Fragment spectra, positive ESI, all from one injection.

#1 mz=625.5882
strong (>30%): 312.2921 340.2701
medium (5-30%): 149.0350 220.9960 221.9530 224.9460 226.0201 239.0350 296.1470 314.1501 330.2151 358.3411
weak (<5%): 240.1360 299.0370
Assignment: Best ion formula, uncertain: C38H77N2O4+. This scan alone may not settle the call. RT 32.4 min.

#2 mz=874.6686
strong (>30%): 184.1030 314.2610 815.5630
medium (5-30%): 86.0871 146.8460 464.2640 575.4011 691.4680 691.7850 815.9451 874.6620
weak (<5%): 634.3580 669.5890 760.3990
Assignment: Best ion formula, uncertain: C52H93NO7P+. This scan alone may not settle the call. Much of the strong signal is not assigned to this ion. RT 32.4 min.

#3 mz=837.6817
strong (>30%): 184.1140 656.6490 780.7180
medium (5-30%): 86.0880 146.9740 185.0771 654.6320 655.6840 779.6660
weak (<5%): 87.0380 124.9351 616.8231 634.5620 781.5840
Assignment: Best ion formula, uncertain: C47H95N2NaO6P+. This scan alone may not settle the call. RT 32.4 min.

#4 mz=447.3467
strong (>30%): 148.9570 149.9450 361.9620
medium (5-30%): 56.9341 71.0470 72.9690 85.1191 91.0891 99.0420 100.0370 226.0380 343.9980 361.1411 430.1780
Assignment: Best ion formula, uncertain: C28H47O4+. Much of the strong signal is not assigned to this ion. RT 32.4 min.

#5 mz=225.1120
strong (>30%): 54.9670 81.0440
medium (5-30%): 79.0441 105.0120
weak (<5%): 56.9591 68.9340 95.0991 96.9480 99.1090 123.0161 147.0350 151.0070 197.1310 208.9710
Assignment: Composition C12H17O4+; not identified further. This scan alone may not settle the call. Much of the strong signal is not assigned to this ion. RT 32.4 min.

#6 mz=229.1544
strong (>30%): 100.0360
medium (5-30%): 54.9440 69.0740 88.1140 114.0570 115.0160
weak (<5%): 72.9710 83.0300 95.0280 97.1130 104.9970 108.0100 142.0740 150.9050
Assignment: Best ion formula, uncertain: C11H21N2O3+. This scan alone may not settle the call. Much of the strong signal is not assigned to this ion. RT 32.4 min.

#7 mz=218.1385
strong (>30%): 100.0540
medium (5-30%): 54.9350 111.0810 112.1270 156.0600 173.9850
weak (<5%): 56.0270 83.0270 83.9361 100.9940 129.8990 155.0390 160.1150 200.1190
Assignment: Best ion formula, uncertain: C10H20NO4+. Much of the strong signal is not assigned to this ion. RT 32.4 min.

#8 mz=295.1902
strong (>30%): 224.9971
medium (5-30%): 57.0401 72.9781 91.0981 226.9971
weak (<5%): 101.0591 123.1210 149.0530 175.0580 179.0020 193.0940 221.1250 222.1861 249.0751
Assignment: Reads as siloxane background ion. This scan alone may not settle the call. RT 32.4 min.

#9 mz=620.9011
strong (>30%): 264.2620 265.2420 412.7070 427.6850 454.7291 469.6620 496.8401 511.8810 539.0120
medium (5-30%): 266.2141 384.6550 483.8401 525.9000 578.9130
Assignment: Reads as inorganic or metal-containing ion. RT 32.4 min.

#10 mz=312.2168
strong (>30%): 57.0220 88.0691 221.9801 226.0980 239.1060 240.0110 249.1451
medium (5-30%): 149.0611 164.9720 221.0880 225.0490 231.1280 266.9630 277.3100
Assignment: Best ion formula, uncertain: C17H30NO4+. RT 32.4 min.

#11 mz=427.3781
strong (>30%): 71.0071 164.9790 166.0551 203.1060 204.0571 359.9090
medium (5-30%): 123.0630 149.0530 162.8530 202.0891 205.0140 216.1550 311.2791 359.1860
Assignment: Composition C26H51O4+; not identified further. This scan alone may not settle the call. Much of the strong signal is not assigned to this ion. RT 32.4 min.

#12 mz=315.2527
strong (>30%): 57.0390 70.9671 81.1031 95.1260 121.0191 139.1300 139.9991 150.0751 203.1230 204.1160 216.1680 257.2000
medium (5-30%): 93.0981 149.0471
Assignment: Best ion formula, uncertain: C18H35O4+. Much of the strong signal is not assigned to this ion. RT 32.4 min.

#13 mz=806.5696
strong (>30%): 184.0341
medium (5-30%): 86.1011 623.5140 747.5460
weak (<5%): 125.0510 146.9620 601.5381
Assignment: Best ion formula, uncertain: C46H81NO8P+. This scan alone may not settle the call. RT 32.4 min.

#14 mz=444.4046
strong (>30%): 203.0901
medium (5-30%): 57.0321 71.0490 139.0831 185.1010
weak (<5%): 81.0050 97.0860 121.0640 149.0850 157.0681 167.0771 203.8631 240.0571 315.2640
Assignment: Composition C26H54NO4+; not identified further. This scan alone may not settle the call. Much of the strong signal is not assigned to this ion. RT 32.4 min.

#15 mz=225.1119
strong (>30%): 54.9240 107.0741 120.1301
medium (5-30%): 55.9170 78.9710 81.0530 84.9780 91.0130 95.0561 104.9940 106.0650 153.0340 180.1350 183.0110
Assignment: Composition C12H17O4+; not identified further. This scan alone may not settle the call. Much of the strong signal is not assigned to this ion. RT 32.4 min.

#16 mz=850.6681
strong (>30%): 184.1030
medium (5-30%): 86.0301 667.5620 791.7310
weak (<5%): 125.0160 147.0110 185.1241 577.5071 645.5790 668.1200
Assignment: Best ion formula, uncertain: C50H93NO7P+. Much of the strong signal is not assigned to this ion. RT 32.4 min.

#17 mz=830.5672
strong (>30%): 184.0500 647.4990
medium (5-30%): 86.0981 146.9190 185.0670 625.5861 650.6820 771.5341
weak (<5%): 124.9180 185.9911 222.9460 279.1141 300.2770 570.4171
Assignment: Tentatively the lipid PC O-38:6;O (C46H82NO8P, [M+Na]+). RT 32.4 min.
Peaks: m/z 625.5861 C41H78NaO2+ | m/z 185.0670 C8H11NO4+•

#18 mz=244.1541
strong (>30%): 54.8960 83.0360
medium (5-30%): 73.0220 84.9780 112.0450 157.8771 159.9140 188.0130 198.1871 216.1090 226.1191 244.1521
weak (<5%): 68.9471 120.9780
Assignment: Best ion formula, uncertain: C12H22NO4+. RT 32.4 min.
Peaks: m/z 244.1521 precursor | m/z 226.1191 C12H18O4+•

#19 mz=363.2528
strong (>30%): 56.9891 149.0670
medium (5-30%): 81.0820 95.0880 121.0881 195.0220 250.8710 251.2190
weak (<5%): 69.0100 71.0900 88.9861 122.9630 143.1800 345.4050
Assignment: Best ion formula, uncertain: C22H35O4+. Much of the strong signal is not assigned to this ion. RT 32.4 min.

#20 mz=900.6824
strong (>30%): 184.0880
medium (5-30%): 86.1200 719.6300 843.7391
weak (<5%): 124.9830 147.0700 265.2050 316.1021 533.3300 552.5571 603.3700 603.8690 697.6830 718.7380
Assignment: Tentatively the lipid PC O-44:5 (C52H96NO7P, [M+Na]+). Another ion of the same compound would help confirm this. RT 32.4 min.

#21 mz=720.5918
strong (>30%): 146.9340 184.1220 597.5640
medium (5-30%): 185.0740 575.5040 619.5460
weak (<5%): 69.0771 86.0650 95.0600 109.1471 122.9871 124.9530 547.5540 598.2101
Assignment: Best ion formula, uncertain: C40H83NO7P+. This scan alone may not settle the call. Much of the strong signal is not assigned to this ion. RT 32.4 min.

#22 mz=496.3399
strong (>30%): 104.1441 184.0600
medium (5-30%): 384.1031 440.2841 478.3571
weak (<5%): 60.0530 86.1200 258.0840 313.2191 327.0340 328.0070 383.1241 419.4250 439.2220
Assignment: Best ion formula, uncertain: C24H51NO7P+. RT 32.4 min.

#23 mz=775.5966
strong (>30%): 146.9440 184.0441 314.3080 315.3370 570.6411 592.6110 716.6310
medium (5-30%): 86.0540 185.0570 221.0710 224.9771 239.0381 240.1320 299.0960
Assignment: Best ion formula, uncertain: C42H84N2O8P+. RT 32.4 min.

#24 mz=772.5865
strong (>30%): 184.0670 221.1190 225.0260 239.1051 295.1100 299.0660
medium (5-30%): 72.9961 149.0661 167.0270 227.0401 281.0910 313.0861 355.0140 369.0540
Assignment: Best ion formula, uncertain: C43H83NO8P+. RT 32.4 min.

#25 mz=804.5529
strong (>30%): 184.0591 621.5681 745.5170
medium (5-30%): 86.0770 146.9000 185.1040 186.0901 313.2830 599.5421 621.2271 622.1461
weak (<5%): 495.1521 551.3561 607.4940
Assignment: Probably PC 38:7, C46H78NO8P, as [M+H]+. This scan alone may not settle the call. RT 32.4 min.
Peaks: m/z 745.5170 C44H74O7P+ (C2H5NO lost) | m/z 599.5421 C43H69N+• | m/z 186.0901 C12H12NO+ | m/z 184.0591 C8H10NO4+

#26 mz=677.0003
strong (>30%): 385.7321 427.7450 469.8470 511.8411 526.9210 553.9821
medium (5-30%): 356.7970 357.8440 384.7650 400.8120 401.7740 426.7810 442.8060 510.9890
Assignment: Reads as inorganic or metal-containing ion. RT 32.4 min.

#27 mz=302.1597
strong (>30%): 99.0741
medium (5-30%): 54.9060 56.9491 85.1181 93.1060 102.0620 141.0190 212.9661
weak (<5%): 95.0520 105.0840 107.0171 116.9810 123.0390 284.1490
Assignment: Composition C14H24NO6+; not identified further. This scan alone may not settle the call. Much of the strong signal is not assigned to this ion. RT 32.4 min.

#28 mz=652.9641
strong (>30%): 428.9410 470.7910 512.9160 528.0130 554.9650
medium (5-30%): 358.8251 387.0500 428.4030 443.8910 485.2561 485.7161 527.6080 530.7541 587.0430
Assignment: Reads as inorganic or metal-containing ion. RT 32.4 min.

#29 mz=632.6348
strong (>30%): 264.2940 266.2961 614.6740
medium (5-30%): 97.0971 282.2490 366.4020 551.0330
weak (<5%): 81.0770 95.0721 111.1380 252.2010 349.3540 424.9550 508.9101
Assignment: Composition C42H82NO2+; not identified further. This scan alone may not settle the call. RT 32.4 min.

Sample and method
Source: Homo sapiens
Acquired on: Orbitrap Eclipse
Study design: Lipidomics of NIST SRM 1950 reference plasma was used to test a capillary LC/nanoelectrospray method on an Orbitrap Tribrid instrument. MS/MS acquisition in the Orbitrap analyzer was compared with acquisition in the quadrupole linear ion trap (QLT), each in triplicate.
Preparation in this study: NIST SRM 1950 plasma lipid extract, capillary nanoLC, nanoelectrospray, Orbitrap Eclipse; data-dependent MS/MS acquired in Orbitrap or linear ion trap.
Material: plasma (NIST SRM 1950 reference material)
Method: MS/MS in quadrupole linear ion trap
Project: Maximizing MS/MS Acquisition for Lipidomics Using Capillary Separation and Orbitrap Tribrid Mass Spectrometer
Keywords: lipidomics, nanoLC, tribrid instrument
